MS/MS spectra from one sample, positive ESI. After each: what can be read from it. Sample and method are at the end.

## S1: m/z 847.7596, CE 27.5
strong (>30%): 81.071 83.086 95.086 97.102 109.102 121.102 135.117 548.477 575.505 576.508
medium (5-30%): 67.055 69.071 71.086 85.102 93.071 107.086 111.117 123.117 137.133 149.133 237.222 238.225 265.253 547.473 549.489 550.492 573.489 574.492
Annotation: The ion is C53H100NO6+. The selected precursor is its M+1 isotope peak. tR 20.2 min.

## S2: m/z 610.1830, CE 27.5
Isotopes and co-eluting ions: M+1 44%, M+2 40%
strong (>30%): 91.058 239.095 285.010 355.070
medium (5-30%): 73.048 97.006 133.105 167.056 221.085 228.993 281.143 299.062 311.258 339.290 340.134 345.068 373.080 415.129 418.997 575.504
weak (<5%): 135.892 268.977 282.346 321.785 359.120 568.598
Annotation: Reads as siloxane background ion. tR 20.3 min.

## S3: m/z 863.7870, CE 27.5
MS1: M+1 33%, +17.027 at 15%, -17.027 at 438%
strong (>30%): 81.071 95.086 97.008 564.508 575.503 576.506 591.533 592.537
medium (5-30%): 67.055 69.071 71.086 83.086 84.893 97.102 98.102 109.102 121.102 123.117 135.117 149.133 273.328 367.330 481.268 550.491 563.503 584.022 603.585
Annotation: The ion is C54H104NO6+. The selected precursor is its M+1 isotope peak. tR 20.3 min.

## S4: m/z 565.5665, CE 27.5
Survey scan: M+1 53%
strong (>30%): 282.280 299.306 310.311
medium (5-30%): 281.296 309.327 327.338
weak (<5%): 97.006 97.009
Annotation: [M+H]+ of C36H72N2O2; probably N-[2-(hexadecanoylamino)ethyl]octadecanamide, CCCCCCCCCCCCCCCCCC(=O)NCCNC(=O)CCCCCCCCCCCCCCC or a near isomer. tR 20.3 min.
Fragment ions: 281.296 C18H37N2+ | 282.280 C18H36NO+ | 299.306 C18H39N2O+ | 309.327 C20H41N2+ | 310.311 C20H40NO+ | 327.338 C20H43N2O+
Candidates for C36H72N2O2 [M+H]+, with the chance of each: N-[2-(hexadecanoylamino)ethyl]octadecanamide, CCCCCCCCCCCCCCCCCC(=O)NCCNC(=O)CCCCCCCCCCCCCCC: 0.72 | none of these: 0.28

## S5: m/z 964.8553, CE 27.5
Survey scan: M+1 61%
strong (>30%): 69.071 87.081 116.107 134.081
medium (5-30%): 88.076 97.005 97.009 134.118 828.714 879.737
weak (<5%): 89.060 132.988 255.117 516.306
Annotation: Small ions: 134.118 C6H16NO2+, 134.081 C5H12NO3+, 116.107 C6H14NO+, 88.076 C4H10NO+, 87.081 C5H11O+, 69.071 C5H9+. tR 20.4 min.

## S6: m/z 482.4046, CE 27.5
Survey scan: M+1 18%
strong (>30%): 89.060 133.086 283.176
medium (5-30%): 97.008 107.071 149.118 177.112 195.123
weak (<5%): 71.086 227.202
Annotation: C25H56NO7+; most likely C25H52O7 as [M+NH4]+. No structure assigned. tR 20.4 min.
Fragment ions: 71.086 C5H11+ | 107.071 C4H11O3+ | 149.118 C7H17O3+ | 195.123 C8H19O5+ | 227.202 C14H27O2+ | 283.176 C12H27O7+
Candidates for C25H52O7 [M+NH4]+, with the chance of each: CCCCCCCCCCCCCOCCOCCOCCOCCOCCOCCO: 0.27 | CCCCCCCCCCCC(C)OCCOCCOCCOCCOCCOCCO (in silico): 0.08 | none of these: 0.65

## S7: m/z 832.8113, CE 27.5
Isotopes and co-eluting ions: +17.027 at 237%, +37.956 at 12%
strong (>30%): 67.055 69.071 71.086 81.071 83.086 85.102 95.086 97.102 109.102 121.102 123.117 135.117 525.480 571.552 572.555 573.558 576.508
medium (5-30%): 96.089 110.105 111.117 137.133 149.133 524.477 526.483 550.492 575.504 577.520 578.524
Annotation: Small ions: 149.133 C11H17+, 137.133 C10H17+, 135.117 C10H15+, 123.117 C9H15+, 121.102 C9H13+, 111.117 C8H15+, 109.102 C8H13+, 97.102 C7H13+, 95.086 C7H11+, 85.102 C6H13+, 83.086 C6H11+, 81.071 C6H9+, 71.086 C5H11+, 69.071 C5H9+, 67.055 C5H7+. tR 20.4 min.

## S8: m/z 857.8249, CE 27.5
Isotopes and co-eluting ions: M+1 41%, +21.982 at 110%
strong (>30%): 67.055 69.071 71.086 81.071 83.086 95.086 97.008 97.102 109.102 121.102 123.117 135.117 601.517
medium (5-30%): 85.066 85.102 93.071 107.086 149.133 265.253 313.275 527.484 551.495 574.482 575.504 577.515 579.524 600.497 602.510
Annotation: Small ions: 149.133 C11H17+, 135.117 C10H15+, 123.117 C9H15+, 121.102 C9H13+, 109.102 C8H13+, 107.086 C8H11+, 97.102 C7H13+, 95.086 C7H11+, 93.071 C7H9+, 85.102 C6H13+, 85.066 C5H9O+, 83.086 C6H11+, 81.071 C6H9+, 71.086 C5H11+, 69.071 C5H9+, 67.055 C5H7+. tR 20.4 min.

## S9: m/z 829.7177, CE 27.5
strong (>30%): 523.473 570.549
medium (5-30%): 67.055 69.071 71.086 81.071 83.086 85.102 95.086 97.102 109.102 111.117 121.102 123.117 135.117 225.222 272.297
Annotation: The ion is C51H96NaO6+. Class: Glycerolipids. The selected precursor is its M+2 isotope peak. The spectrum may be mixed. tR 20.4 min.

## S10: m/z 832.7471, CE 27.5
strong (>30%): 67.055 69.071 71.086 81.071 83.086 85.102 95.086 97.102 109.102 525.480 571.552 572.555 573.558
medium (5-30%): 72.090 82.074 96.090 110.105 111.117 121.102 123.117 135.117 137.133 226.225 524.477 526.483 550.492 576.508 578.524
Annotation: Best ion formula, uncertain: C53H99O6+. The spectrum may be mixed. tR 20.5 min.

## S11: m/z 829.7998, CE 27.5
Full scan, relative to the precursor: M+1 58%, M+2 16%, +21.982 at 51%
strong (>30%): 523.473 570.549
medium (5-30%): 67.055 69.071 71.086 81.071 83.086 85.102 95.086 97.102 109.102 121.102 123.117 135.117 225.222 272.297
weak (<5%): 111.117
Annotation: Small ions: 135.117 C10H15+, 123.117 C9H15+, 121.102 C9H13+, 109.102 C8H13+, 97.102 C7H13+, 95.086 C7H11+, 85.102 C6H13+, 83.086 C6H11+, 81.071 C6H9+, 71.086 C5H11+, 69.071 C5H9+, 67.055 C5H7+. tR 20.5 min.

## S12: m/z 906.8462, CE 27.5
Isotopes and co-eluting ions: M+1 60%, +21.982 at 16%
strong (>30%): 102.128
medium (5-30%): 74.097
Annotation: Best ion formula, uncertain: C57H112NO6+. A better scan would help confirm this. tR 20.5 min.

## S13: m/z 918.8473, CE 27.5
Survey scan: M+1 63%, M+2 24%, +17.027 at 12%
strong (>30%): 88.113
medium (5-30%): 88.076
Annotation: Small ions: 88.113 C5H14N+, 88.076 C4H10NO+. tR 20.5 min.

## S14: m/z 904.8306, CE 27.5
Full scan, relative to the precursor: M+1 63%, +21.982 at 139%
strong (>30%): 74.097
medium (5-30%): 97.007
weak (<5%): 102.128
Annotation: Best ion formula, uncertain: C57H110NO6+. tR 20.5 min.

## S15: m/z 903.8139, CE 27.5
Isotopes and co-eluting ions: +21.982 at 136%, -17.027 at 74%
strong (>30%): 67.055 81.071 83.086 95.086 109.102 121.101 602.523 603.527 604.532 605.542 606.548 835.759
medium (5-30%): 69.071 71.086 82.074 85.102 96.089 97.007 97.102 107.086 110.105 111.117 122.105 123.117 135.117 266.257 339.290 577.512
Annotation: Best ion formula, uncertain: C56H107N2O6+. This ion alone may not settle the call. tR 20.5 min.
Fragment ions: 67.055 C5H7+ | 69.071 C5H9+ | 71.086 C5H11+ | 81.071 C6H9+ | 83.086 C6H11+ | 85.102 C6H13+ | 95.086 C7H11+ | 97.102 C7H13+ | 107.086 C8H11+ | 109.102 C8H13+ | 111.117 C8H15+ | 121.101 C9H13+ | 123.117 C9H15+ | 135.117 C10H15+ | 339.290 C21H39O3+ | 577.512 C36H67NO4+• | 603.527 C38H69NO4+• | 604.532 C38H70NO4+ | 605.542 C38H71NO4+• | 606.548 C38H72NO4+

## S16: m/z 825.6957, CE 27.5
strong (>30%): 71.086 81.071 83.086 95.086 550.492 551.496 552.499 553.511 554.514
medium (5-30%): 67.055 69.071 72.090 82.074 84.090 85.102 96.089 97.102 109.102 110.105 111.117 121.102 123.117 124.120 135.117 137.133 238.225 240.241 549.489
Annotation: The ion is C51H94NaO6+. A better scan would help confirm this. The spectrum may be mixed. tR 20.5 min.

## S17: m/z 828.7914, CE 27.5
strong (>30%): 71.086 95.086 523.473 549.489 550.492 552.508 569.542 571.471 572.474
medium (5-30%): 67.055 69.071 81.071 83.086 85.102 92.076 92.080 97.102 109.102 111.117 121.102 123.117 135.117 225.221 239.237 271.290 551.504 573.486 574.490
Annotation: Small ions: 135.117 C10H15+, 123.117 C9H15+, 121.102 C9H13+, 111.117 C8H15+, 109.102 C8H13+, 97.102 C7H13+, 95.086 C7H11+, 85.102 C6H13+, 83.086 C6H11+, 81.071 C6H9+, 71.086 C5H11+, 69.071 C5H9+, 67.055 C5H7+. The spectrum may be mixed. tR 20.5 min.

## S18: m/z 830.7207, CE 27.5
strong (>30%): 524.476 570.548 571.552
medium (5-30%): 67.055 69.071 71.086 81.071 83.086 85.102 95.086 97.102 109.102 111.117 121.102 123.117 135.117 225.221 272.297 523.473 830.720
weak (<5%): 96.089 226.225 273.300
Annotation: Best ion formula, uncertain: C52H96NO6+. This spectrum alone may not be enough to confirm it. The spectrum may be mixed. tR 20.5 min.
Fragment ions: 67.055 C5H7+ | 69.071 C5H9+ | 71.086 C5H11+ | 81.071 C6H9+ | 83.086 C6H11+ | 85.102 C6H13+ | 95.086 C7H11+ | 97.102 C7H13+ | 109.102 C8H13+ | 111.117 C8H15+ | 121.102 C9H13+ | 123.117 C9H15+ | 135.117 C10H15+ | 225.221 C15H29O+ | 272.297 C17H38NO+ | 523.473 C33H63O4+ | 570.548 C35H72NO4+ | 830.720 precursor

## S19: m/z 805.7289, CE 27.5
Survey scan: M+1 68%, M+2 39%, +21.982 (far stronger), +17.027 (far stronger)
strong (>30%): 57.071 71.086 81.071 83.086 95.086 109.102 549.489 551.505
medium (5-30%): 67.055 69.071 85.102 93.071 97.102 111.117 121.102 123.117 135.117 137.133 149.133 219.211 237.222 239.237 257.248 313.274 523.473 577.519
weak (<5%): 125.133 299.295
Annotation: Best ion formula, uncertain: C51H97O6+. tR 20.5 min.
Fragment ions: 57.071 C4H9+ | 67.055 C5H7+ | 69.071 C5H9+ | 71.086 C5H11+ | 81.071 C6H9+ | 83.086 C6H11+ | 85.102 C6H13+ | 93.071 C7H9+ | 95.086 C7H11+ | 97.102 C7H13+ | 109.102 C8H13+ | 111.117 C8H15+ | 121.102 C9H13+ | 123.117 C9H15+ | 125.133 C9H17+ | 135.117 C10H15+ | 137.133 C10H17+ | 149.133 C11H17+ | 219.211 C16H27+ | 237.222 C16H29O+ | 239.237 C16H31O+ | 257.248 C16H33O2+ | 299.295 C19H39O2+ | 313.274 C19H37O3+ | 523.473 C33H63O4+ | 549.489 C35H65O4+ | 551.505 C35H67O4+

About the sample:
Organism: Homo sapiens
Instrument: Thermo Q Exactive Orbitrap
Study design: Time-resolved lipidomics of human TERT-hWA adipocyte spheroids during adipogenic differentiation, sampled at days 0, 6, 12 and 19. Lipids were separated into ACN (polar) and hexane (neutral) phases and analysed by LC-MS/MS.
Material: Adipocyte spheroids
Strain: TERT-hWA
Method: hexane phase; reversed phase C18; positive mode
Time: day 12
Treatment: adipogenic differentiation cocktail
Extract: hexane phase
Title: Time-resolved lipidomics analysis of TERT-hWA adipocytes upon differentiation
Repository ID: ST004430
